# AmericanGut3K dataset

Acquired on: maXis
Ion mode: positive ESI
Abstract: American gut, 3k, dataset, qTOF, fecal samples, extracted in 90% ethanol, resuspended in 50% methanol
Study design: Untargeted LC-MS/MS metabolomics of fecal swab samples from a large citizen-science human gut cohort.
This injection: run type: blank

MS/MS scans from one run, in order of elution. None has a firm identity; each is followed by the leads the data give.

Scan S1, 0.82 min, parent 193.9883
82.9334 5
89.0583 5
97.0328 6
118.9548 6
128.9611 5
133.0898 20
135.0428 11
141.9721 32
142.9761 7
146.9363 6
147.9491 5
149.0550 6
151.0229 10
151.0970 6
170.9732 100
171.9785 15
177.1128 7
Likely inorganic or metal-containing ion.

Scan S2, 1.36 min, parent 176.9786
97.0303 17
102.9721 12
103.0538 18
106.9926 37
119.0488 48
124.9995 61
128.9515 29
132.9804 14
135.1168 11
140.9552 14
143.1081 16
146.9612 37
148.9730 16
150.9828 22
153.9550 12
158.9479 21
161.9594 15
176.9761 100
Unassigned.

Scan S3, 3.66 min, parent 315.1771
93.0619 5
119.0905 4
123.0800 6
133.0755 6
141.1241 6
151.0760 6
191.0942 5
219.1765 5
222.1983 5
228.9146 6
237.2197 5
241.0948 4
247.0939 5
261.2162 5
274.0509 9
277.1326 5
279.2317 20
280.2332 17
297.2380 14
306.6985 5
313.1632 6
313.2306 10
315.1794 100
Fragments with one fitting formula: 133.0755 C8H9N2+.

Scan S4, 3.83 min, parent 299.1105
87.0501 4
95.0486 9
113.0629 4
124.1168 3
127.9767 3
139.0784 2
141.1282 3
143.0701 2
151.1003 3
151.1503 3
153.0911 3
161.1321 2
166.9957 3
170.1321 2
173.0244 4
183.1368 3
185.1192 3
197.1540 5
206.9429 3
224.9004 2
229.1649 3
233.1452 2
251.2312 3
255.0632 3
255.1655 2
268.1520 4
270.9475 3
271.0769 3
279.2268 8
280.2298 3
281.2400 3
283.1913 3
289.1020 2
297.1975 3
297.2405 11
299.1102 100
Fragments with one fitting formula: 161.1321 C12H17+.

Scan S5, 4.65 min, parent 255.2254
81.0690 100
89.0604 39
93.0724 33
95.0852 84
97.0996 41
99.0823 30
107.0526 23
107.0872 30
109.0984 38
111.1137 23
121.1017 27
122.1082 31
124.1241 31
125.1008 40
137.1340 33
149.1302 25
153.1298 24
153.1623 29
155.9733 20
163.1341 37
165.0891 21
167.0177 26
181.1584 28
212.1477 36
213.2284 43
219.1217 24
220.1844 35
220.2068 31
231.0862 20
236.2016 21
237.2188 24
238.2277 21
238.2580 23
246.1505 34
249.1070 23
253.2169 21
Unassigned.

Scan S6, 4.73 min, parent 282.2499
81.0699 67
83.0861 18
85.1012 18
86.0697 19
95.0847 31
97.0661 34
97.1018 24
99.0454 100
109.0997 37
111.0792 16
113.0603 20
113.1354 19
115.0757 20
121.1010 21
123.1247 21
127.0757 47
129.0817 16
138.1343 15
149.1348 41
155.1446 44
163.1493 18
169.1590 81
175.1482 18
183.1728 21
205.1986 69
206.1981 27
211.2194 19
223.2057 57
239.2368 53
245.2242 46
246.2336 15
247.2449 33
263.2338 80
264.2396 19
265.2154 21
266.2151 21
Best ion formula, uncertain: C18H33O2+. What was isolated is the M+1 isotope of that ion.

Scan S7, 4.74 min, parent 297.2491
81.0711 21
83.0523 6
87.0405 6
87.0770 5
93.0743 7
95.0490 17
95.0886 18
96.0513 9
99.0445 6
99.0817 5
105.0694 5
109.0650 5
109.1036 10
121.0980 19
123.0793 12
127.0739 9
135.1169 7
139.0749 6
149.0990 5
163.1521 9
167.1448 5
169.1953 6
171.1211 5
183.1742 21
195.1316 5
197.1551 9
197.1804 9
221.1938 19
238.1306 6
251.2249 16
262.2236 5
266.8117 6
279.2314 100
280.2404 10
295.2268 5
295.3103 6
Not annotated.

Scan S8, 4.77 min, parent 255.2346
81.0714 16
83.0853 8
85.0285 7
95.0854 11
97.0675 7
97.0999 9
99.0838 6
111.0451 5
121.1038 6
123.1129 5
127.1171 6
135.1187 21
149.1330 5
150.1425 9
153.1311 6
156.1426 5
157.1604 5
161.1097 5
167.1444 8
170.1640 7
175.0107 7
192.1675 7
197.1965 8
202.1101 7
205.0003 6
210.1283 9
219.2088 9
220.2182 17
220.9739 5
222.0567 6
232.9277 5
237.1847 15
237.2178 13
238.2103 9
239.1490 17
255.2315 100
No annotation.

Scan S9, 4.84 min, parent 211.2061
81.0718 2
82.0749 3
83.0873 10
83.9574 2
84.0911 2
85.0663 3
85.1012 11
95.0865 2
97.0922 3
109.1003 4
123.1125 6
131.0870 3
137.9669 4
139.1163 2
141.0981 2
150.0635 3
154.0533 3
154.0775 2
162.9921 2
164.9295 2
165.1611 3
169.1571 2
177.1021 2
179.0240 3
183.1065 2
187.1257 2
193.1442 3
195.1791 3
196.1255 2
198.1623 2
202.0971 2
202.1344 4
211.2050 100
Best ion formula, uncertain: C14H27O+.

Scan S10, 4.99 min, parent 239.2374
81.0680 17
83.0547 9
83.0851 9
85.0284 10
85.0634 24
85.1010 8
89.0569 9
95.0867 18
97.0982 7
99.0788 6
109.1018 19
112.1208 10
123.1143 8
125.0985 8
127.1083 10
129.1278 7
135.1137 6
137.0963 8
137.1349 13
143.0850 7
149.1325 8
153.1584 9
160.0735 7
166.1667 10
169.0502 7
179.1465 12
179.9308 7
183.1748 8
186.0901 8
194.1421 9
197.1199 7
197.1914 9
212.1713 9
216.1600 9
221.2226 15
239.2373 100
Ion formula C16H31O+; adduct and structure open.

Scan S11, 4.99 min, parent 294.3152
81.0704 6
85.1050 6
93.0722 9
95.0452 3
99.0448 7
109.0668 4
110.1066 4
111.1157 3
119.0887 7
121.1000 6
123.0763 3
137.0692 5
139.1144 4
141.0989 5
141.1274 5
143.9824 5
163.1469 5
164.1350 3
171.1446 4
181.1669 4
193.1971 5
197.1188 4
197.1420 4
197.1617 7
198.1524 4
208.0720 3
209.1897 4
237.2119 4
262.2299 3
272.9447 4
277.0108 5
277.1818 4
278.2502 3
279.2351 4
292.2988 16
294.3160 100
Best ion formula, uncertain: C20H40N+.

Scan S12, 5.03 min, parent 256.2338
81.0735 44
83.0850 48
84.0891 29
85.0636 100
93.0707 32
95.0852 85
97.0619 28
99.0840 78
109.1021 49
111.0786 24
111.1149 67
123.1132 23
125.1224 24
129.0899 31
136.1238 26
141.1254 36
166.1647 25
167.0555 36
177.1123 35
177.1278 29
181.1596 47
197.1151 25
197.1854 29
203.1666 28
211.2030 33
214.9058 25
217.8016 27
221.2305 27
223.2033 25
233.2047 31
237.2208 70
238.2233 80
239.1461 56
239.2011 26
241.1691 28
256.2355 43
Precursor loses H2O to 238.2233.

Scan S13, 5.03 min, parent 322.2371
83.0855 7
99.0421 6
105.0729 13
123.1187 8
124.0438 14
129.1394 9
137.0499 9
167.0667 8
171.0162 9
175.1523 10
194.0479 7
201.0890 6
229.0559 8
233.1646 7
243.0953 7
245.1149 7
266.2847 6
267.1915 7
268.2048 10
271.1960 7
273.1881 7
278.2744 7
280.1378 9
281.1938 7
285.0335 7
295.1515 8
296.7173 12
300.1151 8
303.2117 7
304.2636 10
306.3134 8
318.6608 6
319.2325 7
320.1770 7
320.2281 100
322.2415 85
Best ion formula, uncertain: C19H32NO3+.

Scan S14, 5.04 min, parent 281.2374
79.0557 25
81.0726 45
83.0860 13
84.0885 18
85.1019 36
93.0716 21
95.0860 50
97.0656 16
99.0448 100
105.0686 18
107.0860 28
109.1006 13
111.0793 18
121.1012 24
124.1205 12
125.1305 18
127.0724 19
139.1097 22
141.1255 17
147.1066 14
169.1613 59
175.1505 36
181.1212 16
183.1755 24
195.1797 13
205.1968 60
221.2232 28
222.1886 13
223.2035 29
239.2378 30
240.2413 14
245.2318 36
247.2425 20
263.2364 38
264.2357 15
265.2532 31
Unassigned.

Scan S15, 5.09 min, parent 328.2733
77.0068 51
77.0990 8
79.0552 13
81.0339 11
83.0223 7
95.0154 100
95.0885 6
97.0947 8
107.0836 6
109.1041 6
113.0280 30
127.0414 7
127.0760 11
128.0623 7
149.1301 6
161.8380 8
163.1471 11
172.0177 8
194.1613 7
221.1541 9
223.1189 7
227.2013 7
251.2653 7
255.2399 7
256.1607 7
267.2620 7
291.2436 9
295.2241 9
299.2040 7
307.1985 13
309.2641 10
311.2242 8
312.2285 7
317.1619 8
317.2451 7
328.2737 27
Fragments with one fitting formula: 163.1471 C12H19+, 127.0760 C7H11O2+, 81.0339 C5H5O+.

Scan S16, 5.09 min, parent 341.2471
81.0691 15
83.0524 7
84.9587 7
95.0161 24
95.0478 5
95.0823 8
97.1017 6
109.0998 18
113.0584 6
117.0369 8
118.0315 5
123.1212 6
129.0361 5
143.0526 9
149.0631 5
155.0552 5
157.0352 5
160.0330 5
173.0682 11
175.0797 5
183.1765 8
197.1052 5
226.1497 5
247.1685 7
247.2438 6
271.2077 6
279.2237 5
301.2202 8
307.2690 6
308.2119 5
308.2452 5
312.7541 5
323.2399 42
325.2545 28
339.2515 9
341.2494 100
Fragments with one fitting formula: 97.1017 C7H13+, 81.0691 C6H9+.
